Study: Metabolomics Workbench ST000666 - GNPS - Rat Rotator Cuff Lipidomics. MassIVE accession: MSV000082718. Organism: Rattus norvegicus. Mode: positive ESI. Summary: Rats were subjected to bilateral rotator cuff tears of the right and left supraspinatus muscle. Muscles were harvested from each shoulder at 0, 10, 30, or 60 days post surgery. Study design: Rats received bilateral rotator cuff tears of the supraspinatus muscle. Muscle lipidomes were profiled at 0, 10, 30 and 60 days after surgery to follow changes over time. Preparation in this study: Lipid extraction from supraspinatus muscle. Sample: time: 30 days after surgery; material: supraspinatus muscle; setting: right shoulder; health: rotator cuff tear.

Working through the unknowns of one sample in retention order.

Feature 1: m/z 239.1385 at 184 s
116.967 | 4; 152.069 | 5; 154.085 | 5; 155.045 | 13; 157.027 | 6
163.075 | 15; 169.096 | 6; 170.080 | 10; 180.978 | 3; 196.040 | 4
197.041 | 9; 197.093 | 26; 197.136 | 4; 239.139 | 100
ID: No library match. Ranked ion formulas (unconfirmed): C12H19N2O3+ (34% of fragment height). Fragments with one fitting formula: 155.045 C6H7N2O3+.

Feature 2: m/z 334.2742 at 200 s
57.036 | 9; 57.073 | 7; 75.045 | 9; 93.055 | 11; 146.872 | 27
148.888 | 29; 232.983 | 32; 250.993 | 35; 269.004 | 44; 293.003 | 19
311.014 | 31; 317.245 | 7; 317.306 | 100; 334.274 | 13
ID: Best ion formula, uncertain: C21H36NO2+. Much of the strong signal is not assigned to this ion.

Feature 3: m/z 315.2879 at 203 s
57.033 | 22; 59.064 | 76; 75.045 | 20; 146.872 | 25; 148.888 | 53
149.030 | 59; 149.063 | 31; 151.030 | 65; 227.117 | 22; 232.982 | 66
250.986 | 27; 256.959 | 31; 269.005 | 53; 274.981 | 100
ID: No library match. No confident formula. Fragments with one fitting formula: 75.045 C3H7O2+, 57.033 C3H5O+.

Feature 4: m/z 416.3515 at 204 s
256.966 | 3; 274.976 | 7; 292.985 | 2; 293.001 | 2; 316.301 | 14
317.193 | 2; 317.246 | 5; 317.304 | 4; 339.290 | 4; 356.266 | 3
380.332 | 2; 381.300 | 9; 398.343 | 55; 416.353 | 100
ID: Best ion formula, uncertain: C27H46NO2+. A better scan would help confirm this. (p = 0.74).
Annotated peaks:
316.301 C22H38N+
317.246 C21H33O2+
380.332 C27H42N+
398.343 C27H44NO+
416.353 C27H46NO2+ precursor

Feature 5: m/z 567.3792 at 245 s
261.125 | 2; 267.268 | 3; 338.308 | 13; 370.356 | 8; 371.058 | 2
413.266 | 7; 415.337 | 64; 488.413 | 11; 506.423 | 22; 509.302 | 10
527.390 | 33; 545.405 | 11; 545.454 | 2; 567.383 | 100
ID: Best ion formula, uncertain: C29H56N2NaO5S+. This ion alone may not settle the call. (p = 0.55).
Annotated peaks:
267.268 C18H35O+
509.302 C25H46N2NaO5S+
527.390 C29H55N2O4S+
567.383 C29H56N2NaO5S+ precursor

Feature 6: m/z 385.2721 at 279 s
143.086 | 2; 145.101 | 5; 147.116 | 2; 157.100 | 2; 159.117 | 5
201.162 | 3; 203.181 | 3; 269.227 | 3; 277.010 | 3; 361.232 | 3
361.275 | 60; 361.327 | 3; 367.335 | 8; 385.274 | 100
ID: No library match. Ranked ion formulas (unconfirmed): C23H38NaO3+ (62% of fragment height); C25H37O3+ (58% of fragment height). Fragments with one fitting formula: 159.117 C12H15+, 145.101 C11H13+.

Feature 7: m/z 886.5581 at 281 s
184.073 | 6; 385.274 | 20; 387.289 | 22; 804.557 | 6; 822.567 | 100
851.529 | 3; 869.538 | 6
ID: Best ion formula, uncertain: C50H81NO10P+.

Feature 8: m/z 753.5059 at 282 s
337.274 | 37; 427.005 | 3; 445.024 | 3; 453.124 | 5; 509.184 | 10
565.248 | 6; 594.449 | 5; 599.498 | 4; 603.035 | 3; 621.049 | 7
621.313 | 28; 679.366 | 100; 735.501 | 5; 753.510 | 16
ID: Best ion formula, uncertain: C42H74O9P+. This ion alone may not settle the call. Much of the strong signal is not assigned to this ion.

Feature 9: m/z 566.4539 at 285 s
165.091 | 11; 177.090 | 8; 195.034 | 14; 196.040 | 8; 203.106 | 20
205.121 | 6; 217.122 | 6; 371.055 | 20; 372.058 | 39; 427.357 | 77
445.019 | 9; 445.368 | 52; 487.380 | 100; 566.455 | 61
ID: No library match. Ranked ion formulas (unconfirmed): C32H60N3O5+ (72% of fragment height).

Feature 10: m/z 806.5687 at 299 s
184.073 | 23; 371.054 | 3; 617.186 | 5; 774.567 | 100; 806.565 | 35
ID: Best ion formula, uncertain: C46H81NO8P+. Much of the strong signal is not assigned to this ion.

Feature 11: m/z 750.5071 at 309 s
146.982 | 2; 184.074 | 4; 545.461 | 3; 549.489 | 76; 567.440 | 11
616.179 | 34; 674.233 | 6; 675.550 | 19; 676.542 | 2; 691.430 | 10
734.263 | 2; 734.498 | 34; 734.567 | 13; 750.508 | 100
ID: Best ion formula, uncertain: C40H74NNaO8P+. This ion alone may not settle the call.

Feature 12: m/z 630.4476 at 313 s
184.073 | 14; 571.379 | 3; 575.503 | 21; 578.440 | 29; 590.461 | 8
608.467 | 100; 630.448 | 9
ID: Composition C32H66NNaO7P+; not identified further. This ion alone may not settle the call. Much of the strong signal is not assigned to this ion.

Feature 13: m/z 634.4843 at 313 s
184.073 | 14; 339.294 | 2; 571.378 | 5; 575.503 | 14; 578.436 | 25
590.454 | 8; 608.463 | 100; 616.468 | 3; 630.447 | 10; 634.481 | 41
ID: Tentatively the lipid LPC 26:1 (C34H68NO7P, [M+H]+). A better scan would help confirm this. (p = 0.52).
Annotated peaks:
184.073 C5H15NO4P+
590.454 C32H65NO6P+
608.463 C32H67NO7P+
634.481 C34H69NO7P+ precursor

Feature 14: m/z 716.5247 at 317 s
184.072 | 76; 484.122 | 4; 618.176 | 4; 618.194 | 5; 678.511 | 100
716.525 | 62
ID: Best ion formula, uncertain: C39H75NO8P+. A better scan would help confirm this.

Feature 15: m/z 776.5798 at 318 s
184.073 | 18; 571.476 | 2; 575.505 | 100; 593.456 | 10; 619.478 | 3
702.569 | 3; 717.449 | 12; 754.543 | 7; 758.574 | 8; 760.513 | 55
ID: Best ion formula, uncertain: C42H83NO9P+. This ion alone may not settle the call. (p = 0.58).
Annotated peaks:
184.073 C5H15NO4P+
575.505 C37H67O4+
593.456 C32H66O7P+
758.574 C42H81NO8P+
